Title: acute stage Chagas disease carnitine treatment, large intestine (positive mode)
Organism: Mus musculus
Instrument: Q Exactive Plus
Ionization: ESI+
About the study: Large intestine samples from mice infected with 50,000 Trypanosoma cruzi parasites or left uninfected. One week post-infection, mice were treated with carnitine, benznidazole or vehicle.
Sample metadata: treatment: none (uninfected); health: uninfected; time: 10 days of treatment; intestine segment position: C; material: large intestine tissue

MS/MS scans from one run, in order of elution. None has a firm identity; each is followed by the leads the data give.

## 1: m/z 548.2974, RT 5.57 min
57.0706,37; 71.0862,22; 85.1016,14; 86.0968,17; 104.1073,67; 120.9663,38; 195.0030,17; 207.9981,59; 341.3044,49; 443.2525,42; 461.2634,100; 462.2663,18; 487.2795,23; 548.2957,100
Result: Main product ions: 341.3044 C21H41O3+, 207.9981 C3H8NNaO6P+, 104.1073 C5H14NO+, 57.0706 C4H9+. Composition C24H48NNaO9P+; not identified further. Likely class: Glycerophospholipids. Estimated probability 0.93.

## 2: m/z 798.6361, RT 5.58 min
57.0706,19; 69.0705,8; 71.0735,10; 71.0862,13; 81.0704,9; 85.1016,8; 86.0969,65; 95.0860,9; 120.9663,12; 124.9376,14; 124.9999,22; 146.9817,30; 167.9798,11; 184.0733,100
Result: Likely the lipid PC O-38:3 (C46H88NO7P, [M+H]+). A better scan would help confirm this. Estimated probability 0.88.

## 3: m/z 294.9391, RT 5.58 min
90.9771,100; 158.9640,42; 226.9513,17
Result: Reads as inorganic or metal-containing ion. Estimated probability 0.80.

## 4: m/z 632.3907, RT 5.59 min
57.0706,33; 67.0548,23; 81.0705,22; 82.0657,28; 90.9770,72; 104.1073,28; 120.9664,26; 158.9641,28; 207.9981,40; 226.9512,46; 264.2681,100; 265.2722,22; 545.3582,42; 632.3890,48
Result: Tentatively the lipid LPS 24:0 (C30H60NO9P, [M+Na]+). This ion alone may not settle the call. Estimated probability 0.61.

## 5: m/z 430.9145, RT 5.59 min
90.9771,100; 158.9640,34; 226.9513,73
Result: Reads as inorganic or metal-containing ion. Estimated probability 0.80.

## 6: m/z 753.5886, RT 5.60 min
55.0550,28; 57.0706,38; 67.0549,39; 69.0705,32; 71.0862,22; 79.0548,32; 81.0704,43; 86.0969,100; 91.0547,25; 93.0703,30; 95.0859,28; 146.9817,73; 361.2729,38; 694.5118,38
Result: Composition C41H83N2NaO6P+; not identified further. Likely class: Sphingolipids. A better scan would help confirm this. Estimated probability 0.97.

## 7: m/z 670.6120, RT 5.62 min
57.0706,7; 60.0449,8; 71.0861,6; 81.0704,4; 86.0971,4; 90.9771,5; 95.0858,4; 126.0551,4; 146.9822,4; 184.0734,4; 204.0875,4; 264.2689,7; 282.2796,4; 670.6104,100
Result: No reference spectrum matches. Candidate ion formulas, none certain: C44H80NO3+ (score 0.43, explains 68%). Fragments with one fitting formula: 71.0861 C5H11+, 60.0449 C2H6NO+, 57.0706 C4H9+.

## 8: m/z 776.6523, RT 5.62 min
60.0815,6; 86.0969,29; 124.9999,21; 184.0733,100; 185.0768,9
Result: Fragment formulas: 184.0733 C5H15NO4P+, 124.9999 C2H6O4P+, 86.0969 C5H12N+, 60.0815 C3H10N+. Likely the lipid PC O-36:0 (C44H90NO7P, [M+H]+). Estimated probability 0.75.
